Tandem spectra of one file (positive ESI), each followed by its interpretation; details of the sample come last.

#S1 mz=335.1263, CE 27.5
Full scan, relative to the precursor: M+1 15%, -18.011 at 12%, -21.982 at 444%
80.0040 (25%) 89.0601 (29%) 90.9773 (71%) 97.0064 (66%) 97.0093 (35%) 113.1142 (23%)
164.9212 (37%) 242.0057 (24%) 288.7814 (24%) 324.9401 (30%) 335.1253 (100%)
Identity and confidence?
Ion formula C19H20NaO4+; adduct and structure open. This ion alone may not settle the call. Some main peaks are unassigned, so the spectrum may be mixed. RT 2031 s.

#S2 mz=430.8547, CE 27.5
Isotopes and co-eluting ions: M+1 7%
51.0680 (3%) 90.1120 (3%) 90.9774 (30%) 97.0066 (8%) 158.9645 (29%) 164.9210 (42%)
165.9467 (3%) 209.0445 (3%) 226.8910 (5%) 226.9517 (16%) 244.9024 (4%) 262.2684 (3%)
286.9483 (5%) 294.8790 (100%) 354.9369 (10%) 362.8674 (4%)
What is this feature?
Likely inorganic or metal-containing ion. RT 2030 s.

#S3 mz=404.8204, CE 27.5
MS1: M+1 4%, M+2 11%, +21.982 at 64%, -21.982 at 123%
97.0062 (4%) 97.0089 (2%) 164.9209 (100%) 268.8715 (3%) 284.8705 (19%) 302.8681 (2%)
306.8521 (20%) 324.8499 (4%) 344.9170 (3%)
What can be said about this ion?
Likely inorganic or metal-containing ion. RT 2030 s.

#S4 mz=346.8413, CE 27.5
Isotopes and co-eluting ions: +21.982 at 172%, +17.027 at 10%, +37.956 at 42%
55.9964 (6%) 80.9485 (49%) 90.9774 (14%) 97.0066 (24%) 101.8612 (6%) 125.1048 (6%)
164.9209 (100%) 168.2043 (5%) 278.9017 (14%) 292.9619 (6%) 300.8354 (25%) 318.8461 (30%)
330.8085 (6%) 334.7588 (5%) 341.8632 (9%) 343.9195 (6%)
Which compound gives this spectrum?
Likely inorganic or metal-containing ion. RT 2030 s.

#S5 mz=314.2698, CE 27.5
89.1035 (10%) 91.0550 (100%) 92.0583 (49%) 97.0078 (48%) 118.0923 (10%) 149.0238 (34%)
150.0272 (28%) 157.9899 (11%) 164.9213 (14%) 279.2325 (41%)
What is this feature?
A weak lead: FA 18:2;O, C18H32O3, [M+NH4]+. The spectrum may be mixed. RT 2028 s.

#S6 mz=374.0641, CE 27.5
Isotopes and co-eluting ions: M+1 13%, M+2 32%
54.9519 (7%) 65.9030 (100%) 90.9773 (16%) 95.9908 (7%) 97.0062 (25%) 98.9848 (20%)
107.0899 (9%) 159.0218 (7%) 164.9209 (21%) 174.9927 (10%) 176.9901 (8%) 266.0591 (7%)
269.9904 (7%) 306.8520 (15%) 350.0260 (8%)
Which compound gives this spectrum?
Likely inorganic or metal-containing ion. RT 2029 s.

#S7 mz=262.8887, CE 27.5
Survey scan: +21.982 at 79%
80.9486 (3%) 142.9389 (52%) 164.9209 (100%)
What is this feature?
Likely inorganic or metal-containing ion. RT 2029 s.

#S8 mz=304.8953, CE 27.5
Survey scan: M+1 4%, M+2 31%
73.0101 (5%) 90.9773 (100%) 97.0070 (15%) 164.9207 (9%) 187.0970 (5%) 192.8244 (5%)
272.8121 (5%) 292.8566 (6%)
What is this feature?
Likely inorganic or metal-containing ion. A better scan would help confirm this. RT 2028 s.

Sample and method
Organism: Homo sapiens
MS platform: Thermo Q Exactive Orbitrap
Study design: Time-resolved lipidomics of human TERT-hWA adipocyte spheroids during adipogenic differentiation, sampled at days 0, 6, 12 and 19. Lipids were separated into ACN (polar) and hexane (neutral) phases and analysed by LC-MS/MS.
Material: Adipocyte spheroids
Extract: ACN phase
Method: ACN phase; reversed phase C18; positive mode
Time: day 19
Strain: TERT-hWA
Treatment: adipogenic differentiation cocktail
Title: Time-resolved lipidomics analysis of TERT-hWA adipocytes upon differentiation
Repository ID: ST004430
